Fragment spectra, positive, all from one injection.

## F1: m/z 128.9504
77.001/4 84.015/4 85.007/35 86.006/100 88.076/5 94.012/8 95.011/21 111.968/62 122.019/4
Reads as inorganic or metal-containing ion. A better scan would help confirm this. Observed at 12.6 min.

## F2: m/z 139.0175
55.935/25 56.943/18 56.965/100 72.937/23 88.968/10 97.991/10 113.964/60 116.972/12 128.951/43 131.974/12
Reads as inorganic or metal-containing ion. Observed at 12.6 min.

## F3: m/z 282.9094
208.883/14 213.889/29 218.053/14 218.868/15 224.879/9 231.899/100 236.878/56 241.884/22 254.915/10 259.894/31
Reads as inorganic or metal-containing ion. Observed at 12.6 min.

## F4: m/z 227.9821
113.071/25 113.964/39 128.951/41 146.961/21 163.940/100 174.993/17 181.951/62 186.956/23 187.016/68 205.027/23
Reads as inorganic or metal-containing ion. Observed at 12.6 min.

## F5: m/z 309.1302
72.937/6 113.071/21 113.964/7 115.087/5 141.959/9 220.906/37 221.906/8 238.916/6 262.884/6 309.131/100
Fragments with one fitting formula: 115.087 C5H11N2O+, 113.071 C5H9N2O+. Observed at 12.6 min.

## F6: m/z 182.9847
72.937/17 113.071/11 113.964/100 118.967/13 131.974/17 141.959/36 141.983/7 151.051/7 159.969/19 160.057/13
Reads as inorganic or metal-containing ion. Observed at 12.6 min.

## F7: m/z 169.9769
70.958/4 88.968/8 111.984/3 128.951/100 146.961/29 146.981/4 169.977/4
Reads as inorganic or metal-containing ion. Observed at 12.6 min.

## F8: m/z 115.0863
56.050/3(C3H6N+ (C2H5NO lost)) 58.065/21(C3H8N+ (C2H3NO lost)) 87.092/13(C4H11N2+ (CO lost)) 115.087/100(precursor)
Tentatively 1,3-Dimethyl-2-imidazolidinone, CN1CCN(C)C1=O (C5H10N2O, [M+H]+). Observed at 12.6 min.
Candidates for C5H10N2O [M+H]+, with the chance of each: 68% 1,3-Dimethyl-2-imidazolidinone, CN1CCN(C)C1=O; 7% 1-methylpiperazin-2-one, CN1CCNCC1=O; 25% not listed

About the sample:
Source: Hyaena hyaena
MS platform: Q Exactive
Extract: 50% methanol
Method: LC-MS/MS, Q Exactive, DDA
Material: feces
Project: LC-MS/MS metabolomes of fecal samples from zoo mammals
